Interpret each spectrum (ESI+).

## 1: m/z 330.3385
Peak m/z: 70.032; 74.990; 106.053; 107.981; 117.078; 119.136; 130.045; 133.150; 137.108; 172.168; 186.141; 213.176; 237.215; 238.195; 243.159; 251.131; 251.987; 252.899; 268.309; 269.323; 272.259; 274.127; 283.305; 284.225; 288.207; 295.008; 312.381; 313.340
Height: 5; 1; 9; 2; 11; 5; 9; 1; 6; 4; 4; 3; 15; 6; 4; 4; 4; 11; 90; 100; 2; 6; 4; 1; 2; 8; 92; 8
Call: Ion formula probably C20H44NO2+. Some main peaks are unassigned, so the spectrum may be mixed. Retention 11.5 min.

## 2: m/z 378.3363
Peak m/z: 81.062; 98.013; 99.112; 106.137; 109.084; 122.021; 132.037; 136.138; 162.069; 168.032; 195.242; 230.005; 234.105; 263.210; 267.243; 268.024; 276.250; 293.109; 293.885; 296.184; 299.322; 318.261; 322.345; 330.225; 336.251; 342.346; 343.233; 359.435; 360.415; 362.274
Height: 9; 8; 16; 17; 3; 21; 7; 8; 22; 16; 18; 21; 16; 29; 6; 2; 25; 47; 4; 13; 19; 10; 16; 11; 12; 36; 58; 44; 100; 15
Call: Ion formula C22H45NNaO2+; adduct and structure open. This ion alone may not settle the call. Some main peaks are unassigned, so the spectrum may be mixed. Retention 11.3 min.

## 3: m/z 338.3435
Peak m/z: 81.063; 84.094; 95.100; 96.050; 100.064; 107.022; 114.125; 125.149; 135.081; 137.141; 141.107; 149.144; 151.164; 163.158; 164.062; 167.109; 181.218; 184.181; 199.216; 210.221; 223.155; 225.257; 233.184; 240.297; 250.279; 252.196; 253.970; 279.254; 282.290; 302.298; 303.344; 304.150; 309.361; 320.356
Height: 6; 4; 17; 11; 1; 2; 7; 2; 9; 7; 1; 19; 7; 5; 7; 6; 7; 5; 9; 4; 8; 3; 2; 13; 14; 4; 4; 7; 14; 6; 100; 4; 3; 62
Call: Ion formula probably C22H44NO+. A better scan would help confirm this. Some main peaks are unassigned, so the spectrum may be mixed. Retention 11.2 min.

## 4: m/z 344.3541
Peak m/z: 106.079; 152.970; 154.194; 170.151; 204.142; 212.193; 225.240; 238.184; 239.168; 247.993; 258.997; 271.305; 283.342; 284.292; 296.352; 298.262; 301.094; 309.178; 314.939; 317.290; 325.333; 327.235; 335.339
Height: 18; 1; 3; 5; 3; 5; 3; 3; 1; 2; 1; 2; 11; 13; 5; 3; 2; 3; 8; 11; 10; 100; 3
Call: Ion formula probably C21H46NO2+. A better scan would help confirm this. Some main peaks are unassigned, so the spectrum may be mixed. Retention 11.3 min.

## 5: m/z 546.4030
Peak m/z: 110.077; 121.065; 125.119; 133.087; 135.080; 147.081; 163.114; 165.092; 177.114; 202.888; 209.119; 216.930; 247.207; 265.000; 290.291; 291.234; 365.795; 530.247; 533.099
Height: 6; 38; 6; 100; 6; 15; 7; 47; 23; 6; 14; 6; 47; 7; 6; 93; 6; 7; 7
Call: Tentatively CCCCCCCCCc1ccc(OCCOCCOCCOCCOCCOCCOCCO)cc1 or a related isomer (C29H52O8, [M+NH4]+). Estimated probability 0.51. Retention 11.4 min.
Ranked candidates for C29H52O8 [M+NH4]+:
- CCCCCCCCCc1ccc(OCCOCCOCCOCCOCCOCCOCCO)cc1 0.21
- CCCCCCC(C)(C)c1ccc(OCCOCCOCCOCCOCCOCCOCCO)cc1 0.17
- something else 0.62
Assigned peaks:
- m/z 291.234 C19H31O2+
- m/z 247.207 C17H27O+
- m/z 209.119 C12H17O3+
- m/z 165.092 C10H13O2+
- m/z 147.081 C10H11O+
- m/z 121.065 C8H9O+

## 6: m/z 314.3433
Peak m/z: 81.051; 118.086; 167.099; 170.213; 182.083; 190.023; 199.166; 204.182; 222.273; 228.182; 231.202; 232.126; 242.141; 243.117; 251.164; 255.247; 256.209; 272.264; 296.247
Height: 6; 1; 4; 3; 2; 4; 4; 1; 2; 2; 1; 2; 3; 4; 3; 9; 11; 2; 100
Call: Ion formula probably C20H44NO+. A better scan would help confirm this. Some main peaks are unassigned, so the spectrum may be mixed. Retention 11.3 min.

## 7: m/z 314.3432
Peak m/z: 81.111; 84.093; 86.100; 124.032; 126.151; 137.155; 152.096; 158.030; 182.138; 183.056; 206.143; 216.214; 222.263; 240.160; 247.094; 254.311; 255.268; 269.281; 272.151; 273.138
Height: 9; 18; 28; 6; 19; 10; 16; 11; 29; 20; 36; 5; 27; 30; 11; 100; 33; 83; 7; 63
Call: Ion formula probably C20H44NO+. A better scan would help confirm this. Some main peaks are unassigned, so the spectrum may be mixed. Retention 11.6 min.

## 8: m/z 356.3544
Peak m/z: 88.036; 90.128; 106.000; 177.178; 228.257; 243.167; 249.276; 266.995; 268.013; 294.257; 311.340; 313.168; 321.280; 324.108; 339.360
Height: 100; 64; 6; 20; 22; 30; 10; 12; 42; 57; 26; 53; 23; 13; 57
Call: Ion formula C22H46NO2+; adduct and structure open. A better scan would help confirm this. Some main peaks are unassigned, so the spectrum may be mixed. Retention 11.5 min.

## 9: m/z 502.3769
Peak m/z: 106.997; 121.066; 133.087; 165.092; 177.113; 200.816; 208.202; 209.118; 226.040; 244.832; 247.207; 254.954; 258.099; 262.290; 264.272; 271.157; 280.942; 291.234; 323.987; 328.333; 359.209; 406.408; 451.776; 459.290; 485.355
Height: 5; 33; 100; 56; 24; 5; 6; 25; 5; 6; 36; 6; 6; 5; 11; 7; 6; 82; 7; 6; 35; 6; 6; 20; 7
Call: Tentatively CCCCCCCCCc1ccc(OCCOCCOCCOCCOCCOCCO)cc1 or a related isomer (C27H48O7, [M+NH4]+). Class: Benzene and substituted derivatives. Estimated probability 0.51. Retention 11.5 min.
Ranked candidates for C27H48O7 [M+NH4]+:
- CCCCCCCCCc1ccc(OCCOCCOCCOCCOCCOCCO)cc1 0.37
- CCCCCCC(C)(C)c1ccc(OCCOCCOCCOCCOCCOCCO)cc1 0.29
- CCC(C)CCC(CC)c1ccc(OCCOCCOCCOCCOCCOCCO)cc1 0.04
- something else 0.30
Assigned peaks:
- m/z 359.209 C18H31O7+
- m/z 258.099 C11H16NO6+
- m/z 247.207 C17H27O+
- m/z 209.118 C12H17O3+
- m/z 165.092 C10H13O2+
- m/z 121.066 C8H9O+
- m/z 106.997 C2H3O5+

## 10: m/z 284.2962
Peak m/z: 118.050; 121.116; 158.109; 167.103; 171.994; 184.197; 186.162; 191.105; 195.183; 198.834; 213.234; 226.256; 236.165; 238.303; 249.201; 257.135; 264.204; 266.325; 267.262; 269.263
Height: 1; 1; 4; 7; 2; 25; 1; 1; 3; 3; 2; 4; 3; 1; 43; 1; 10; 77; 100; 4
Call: Ion formula probably C18H38NO+. Some main peaks are unassigned, so the spectrum may be mixed. Retention 11.6 min.

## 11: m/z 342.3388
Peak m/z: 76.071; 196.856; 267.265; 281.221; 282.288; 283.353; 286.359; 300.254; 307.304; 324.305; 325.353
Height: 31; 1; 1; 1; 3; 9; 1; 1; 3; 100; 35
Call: Ion formula probably C21H44NO2+. Estimated probability 0.83. Retention 11.5 min.

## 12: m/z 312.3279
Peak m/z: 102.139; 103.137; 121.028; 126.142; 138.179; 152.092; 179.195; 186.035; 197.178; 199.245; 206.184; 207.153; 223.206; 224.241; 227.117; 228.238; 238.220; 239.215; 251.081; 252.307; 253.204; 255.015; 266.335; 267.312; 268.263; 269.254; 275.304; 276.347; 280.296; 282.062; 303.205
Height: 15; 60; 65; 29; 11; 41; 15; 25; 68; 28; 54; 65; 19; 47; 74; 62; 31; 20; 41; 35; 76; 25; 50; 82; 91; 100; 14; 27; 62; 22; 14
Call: Ion formula probably C20H42NO+. Some main peaks are unassigned, so the spectrum may be mixed. Retention 11.7 min.

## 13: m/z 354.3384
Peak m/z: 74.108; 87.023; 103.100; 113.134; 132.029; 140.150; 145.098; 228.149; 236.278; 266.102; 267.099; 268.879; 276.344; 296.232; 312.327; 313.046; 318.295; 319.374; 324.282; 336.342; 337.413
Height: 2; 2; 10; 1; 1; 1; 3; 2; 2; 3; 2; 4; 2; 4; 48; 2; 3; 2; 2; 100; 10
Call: Ion formula probably C22H44NO2+. Some main peaks are unassigned, so the spectrum may be mixed. Retention 11.2 min.

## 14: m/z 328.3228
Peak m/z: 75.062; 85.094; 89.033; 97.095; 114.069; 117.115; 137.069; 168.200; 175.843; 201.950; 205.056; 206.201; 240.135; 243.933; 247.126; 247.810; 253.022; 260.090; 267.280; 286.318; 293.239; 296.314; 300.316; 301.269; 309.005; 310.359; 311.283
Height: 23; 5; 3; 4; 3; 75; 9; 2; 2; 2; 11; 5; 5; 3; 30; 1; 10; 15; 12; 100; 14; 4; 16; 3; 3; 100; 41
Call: Ion formula probably C20H42NO2+. Some main peaks are unassigned, so the spectrum may be mixed. Retention 11.7 min.

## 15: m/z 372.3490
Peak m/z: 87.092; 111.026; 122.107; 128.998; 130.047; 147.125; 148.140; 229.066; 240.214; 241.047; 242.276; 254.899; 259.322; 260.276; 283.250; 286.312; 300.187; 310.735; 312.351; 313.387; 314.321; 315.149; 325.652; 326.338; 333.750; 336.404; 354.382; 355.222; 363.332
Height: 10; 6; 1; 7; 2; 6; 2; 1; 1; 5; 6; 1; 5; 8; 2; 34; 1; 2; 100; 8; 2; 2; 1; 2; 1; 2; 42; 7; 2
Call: Ion formula probably C22H46NO3+. Some main peaks are unassigned, so the spectrum may be mixed. Retention 11.6 min.

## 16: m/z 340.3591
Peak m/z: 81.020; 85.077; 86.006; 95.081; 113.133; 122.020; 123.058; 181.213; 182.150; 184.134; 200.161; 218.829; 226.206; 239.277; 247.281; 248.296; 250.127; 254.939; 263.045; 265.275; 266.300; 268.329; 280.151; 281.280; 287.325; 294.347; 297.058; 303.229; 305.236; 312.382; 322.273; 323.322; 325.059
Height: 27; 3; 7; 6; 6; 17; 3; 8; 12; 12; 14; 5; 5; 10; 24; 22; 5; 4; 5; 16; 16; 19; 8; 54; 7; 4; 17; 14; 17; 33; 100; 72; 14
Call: Ion formula probably C22H46NO+. A better scan would help confirm this. Some main peaks are unassigned, so the spectrum may be mixed. Retention 11.8 min.

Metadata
Sample origin: Homo sapiens
Acquired on: LTQ Orbitrap Velos
Strain: HEK293T
Treatment: viral protein NSP13 plasmid
Material: cells
Time: 48 h
Dataset: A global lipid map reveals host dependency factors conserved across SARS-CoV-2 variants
